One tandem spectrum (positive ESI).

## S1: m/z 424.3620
57.0705 14 C4H9+
71.0860 17 C5H11+
85.1013 14 C6H13+
86.1047 5
89.0597 100
90.0630 18
103.0388 9 C4H7O3+
133.0858 45
134.0892 15
165.0911 12 C10H13O2+
177.1121 16
178.1154 7
239.1490 12 C10H23O6+ (C12H27N lost)
283.1752 17
284.1785 22
379.3053 11 C20H43O6+ (C2H7N lost)
407.2997 5
424.3611 12 C22H50NO6+ (precursor)
-> Tentatively Laureth-5, CCCCCCCCCCCCOCCOCCOCCOCCOCCO or a related isomer (C22H46O6, [M+NH4]+). Likely class: Organooxygen compounds. A better scan would help confirm this. The spectrum may be mixed. RT 13.6 min. Collision energy 30.
Candidates for C22H46O6 [M+NH4]+, with the chance of each: Laureth-5, CCCCCCCCCCCCOCCOCCOCCOCCOCCO 0.63; CCCCCC(C)CCCCCOCCOCCOCCOCCOCCO 0.06; CCCCCCCCC(C)CCOCCOCCOCCOCCOCCO 0.05; CCCCCCC(C)CCCCOCCOCCOCCOCCOCCO 0.03; something else 0.23

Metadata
Acquired on: Thermo Scientific Q Exactive Plus
